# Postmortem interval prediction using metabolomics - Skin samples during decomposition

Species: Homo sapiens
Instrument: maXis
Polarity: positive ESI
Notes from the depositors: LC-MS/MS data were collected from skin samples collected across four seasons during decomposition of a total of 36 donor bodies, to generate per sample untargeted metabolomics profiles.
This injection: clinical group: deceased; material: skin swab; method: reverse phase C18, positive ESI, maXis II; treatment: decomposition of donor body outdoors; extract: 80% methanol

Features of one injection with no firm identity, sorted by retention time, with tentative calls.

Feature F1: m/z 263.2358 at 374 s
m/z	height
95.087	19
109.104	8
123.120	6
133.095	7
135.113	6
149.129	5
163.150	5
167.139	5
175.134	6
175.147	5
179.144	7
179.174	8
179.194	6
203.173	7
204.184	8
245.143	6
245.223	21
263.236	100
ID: Composition C18H31O+; not identified further.

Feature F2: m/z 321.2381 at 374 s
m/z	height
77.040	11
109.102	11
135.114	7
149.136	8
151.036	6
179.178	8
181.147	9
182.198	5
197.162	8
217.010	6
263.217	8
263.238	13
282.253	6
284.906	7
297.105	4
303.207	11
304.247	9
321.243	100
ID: Best ion formula, uncertain: C20H33O3+. This scan alone may not settle the call.

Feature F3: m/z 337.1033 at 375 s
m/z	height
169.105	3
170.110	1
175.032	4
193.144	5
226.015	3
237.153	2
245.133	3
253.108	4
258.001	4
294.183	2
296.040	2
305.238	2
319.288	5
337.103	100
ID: Best ion formula, uncertain: C18H18NaO5+. This ion alone may not settle the call.

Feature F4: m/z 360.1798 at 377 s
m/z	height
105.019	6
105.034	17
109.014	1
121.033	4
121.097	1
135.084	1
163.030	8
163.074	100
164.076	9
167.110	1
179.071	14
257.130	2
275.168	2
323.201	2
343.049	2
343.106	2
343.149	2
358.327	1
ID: Tentatively Di(propylene glycol) dibenzoate, CC(COCC(C)OC(=O)c1ccccc1)OC(=O)c1ccccc1 (C20H22O5, [M+NH4]+). Class: Benzene and substituted derivatives.
Ranked candidates for C20H22O5 [M+NH4]+: Di(propylene glycol) dibenzoate, CC(COCC(C)OC(=O)c1ccccc1)OC(=O)c1ccccc1 (0.60); 2-(2-benzoyloxypropoxy)propyl benzoate, CC(COC(=O)c1ccccc1)OCC(C)OC(=O)c1ccccc1 (0.14); 2-(1-benzoyloxypropan-2-yloxy)propyl benzoate, CC(COC(=O)c1ccccc1)OC(C)COC(=O)c1ccccc1 (0.06); 3-(3-benzoyloxypropoxy)propyl benzoate, O=C(OCCCOCCCOC(=O)c1ccccc1)c1ccccc1 (0.04); other (0.16)
Peak assignments: 179.071 C10H11O3+; 163.074 C10H11O2+; 105.034 C7H5O+; 105.019 C3H5O4+

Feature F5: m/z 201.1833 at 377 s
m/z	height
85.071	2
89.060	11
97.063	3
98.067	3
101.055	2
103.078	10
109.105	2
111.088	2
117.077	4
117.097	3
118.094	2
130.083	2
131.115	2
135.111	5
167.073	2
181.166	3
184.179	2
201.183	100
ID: Composition C12H25O2+; not identified further. This scan alone may not settle the call.

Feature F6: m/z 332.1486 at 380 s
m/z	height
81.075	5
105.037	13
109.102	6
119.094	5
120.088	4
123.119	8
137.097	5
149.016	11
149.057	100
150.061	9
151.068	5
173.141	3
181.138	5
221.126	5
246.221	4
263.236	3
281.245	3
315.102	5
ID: Best ion formula, uncertain: C18H22NO5+. This scan alone may not settle the call. Much of the strong signal is not assigned to this ion.

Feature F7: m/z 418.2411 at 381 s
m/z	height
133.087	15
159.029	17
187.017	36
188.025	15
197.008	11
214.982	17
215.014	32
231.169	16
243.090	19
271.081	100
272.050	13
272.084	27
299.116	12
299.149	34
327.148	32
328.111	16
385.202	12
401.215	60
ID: Composition C20H36NO8+; not identified further. This scan alone may not settle the call.

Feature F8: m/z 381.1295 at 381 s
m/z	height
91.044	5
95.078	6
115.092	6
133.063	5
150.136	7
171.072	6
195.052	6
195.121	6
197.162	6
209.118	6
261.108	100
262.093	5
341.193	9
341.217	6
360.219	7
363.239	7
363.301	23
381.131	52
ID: Best ion formula, uncertain: C20H22NaO6+.
Peak assignments: 381.131 C20H22NaO6+ (precursor); 261.108 C13H18NaO4+; 209.118 C12H17O3+

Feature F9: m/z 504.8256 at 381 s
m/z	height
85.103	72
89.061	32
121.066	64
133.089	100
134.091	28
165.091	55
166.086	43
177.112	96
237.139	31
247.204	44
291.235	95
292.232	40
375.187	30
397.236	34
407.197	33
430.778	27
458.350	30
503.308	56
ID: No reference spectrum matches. No formula scored well. Low-mass fragments fit 89.061 C4H9O2+, 85.103 C6H13+. Possible markers: 89.061 (polyethylene glycol unit).

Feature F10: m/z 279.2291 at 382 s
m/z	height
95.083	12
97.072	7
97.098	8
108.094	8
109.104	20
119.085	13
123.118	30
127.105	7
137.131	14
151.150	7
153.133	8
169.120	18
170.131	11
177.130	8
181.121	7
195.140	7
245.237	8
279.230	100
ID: Composition C18H31O2+; not identified further. This scan alone may not settle the call.

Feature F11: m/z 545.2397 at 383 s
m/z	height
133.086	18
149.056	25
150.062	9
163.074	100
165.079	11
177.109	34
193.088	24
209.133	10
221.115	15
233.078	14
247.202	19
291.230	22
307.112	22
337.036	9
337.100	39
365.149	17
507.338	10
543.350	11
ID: Best ion formula, uncertain: C29H37O10+. This ion alone may not settle the call.
Peak assignments: 291.230 C19H31O2+; 233.078 C13H13O4+; 221.115 C13H17O3+; 209.133 C16H17+; 193.088 C11H13O3+; 163.074 C10H11O2+; 133.086 C6H13O3+

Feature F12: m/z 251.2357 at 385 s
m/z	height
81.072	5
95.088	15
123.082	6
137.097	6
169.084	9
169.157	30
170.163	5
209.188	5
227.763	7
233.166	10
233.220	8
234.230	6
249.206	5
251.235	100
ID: Best ion formula, uncertain: C17H31O+. This scan alone may not settle the call.

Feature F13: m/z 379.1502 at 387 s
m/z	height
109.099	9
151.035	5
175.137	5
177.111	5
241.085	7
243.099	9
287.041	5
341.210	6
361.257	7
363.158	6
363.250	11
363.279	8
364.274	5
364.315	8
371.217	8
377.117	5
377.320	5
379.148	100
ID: Composition C21H24NaO5+; not identified further. This ion alone may not settle the call.

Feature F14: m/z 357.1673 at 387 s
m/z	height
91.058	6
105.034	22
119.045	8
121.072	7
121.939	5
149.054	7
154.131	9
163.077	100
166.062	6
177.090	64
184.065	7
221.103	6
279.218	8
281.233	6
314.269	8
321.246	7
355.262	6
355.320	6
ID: Best ion formula, uncertain: C21H25O5+.
Ranked candidates for C21H26O6 [M+H-H2O]+: Hexahydrocurcumin, COc1cc(CCC(=O)CC(O)CCc2ccc(O)c(OC)c2)ccc1O (0.19); other (0.81)
Peak assignments: 177.090 C11H13O2+; 163.077 C10H11O2+; 105.034 C7H5O+

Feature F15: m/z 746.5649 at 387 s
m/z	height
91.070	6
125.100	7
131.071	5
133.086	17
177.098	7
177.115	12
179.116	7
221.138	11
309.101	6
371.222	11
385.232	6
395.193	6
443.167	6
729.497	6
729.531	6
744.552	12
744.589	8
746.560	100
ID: Best ion formula, uncertain: C37H80NO13+. This scan alone may not settle the call.
Peak assignments: 746.560 C37H80NO13+ (precursor); 729.531 C37H77O13+; 395.193 C17H31O10+; 371.222 C23H31O4+; 221.138 C10H21O5+; 133.086 C6H13O3+; 131.071 C6H11O3+

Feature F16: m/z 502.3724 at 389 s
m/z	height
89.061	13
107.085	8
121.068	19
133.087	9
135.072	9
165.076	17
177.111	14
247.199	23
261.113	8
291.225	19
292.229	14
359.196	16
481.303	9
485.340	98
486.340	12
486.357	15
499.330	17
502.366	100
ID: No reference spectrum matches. No formula scored well. Low-mass fragments fit 89.061 C4H9O2+.

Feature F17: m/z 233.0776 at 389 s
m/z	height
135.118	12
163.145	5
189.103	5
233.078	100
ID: Composition C11H14NaO4+; not identified further. This ion alone may not settle the call.

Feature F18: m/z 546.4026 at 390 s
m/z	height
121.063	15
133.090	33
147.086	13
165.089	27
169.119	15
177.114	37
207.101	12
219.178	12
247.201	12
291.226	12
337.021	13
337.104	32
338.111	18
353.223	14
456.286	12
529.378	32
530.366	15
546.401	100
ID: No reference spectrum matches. No formula scored well. Losses from the precursor: NH3 to 529.378.

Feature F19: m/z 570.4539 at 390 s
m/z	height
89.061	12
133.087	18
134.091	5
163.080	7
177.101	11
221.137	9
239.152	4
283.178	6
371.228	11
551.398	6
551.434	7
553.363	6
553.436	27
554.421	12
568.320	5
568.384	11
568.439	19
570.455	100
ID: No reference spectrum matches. No formula scored well. Low-mass fragments fit 89.061 C4H9O2+. Possible markers: 89.061 (polyethylene glycol unit).

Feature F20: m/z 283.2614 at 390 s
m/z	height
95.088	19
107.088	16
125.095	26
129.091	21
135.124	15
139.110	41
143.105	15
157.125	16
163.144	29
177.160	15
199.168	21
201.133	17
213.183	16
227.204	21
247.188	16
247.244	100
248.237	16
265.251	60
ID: Composition C18H35O2+; not identified further.

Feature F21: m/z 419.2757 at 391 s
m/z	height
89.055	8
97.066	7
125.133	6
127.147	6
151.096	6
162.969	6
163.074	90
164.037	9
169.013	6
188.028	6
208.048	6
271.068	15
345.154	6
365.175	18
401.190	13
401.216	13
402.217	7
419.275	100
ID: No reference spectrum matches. No formula scored well. Low-mass fragments fit 127.147 C9H19+, 125.133 C9H17+.

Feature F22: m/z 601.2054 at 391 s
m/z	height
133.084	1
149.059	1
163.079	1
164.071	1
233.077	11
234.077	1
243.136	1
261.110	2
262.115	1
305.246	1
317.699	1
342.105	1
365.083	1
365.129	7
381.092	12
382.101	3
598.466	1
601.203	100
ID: Best ion formula, uncertain: C32H34NaO10+. This ion alone may not settle the call.
Peak assignments: 601.203 C32H34NaO10+ (precursor); 381.092 C19H18NaO7+; 365.129 C29H17+; 233.077 C11H14NaO4+; 149.059 C9H9O2+

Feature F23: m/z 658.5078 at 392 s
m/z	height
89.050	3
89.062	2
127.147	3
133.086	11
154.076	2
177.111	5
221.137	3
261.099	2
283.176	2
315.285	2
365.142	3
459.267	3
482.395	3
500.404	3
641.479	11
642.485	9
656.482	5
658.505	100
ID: Best ion formula, uncertain: C33H72NO11+.
Peak assignments: 658.505 C33H72NO11+ (precursor); 642.485 C32H68NO11+; 641.479 C33H69O11+; 283.176 C12H27O7+; 261.099 C11H17O7+; 221.137 C10H21O5+; 177.111 C8H17O4+; 133.086 C6H13O3+; 127.147 C9H19+

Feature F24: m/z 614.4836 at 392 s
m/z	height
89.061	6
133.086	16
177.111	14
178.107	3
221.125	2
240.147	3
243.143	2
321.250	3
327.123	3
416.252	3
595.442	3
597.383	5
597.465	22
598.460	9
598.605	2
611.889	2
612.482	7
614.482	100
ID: Best ion formula, uncertain: C31H68NO10+. This scan alone may not settle the call.

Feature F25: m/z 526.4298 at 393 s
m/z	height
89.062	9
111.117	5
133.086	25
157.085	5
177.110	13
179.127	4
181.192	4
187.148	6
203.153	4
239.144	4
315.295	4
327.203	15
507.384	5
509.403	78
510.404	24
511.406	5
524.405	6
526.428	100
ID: C27H60NO8+; most likely C27H56O8 as [M+NH4]+. No structure assigned. Class: Organooxygen compounds.
Ranked candidates for C27H56O8 [M+NH4]+: CCCCCCCCCCCCCOCCOCCOCCOCCOCCOCCOCCO (0.22); CC(C)CCCCCCCCCCOCCOCCOCCOCCOCCOCCOCCO (0.16); other (0.62)
Peak assignments: 526.428 C27H60NO8+ (precursor); 509.403 C27H57O8+; 327.203 C14H31O8+; 187.148 C14H19+; 179.127 C8H19O4+; 157.085 C8H13O3+; 111.117 C8H15+
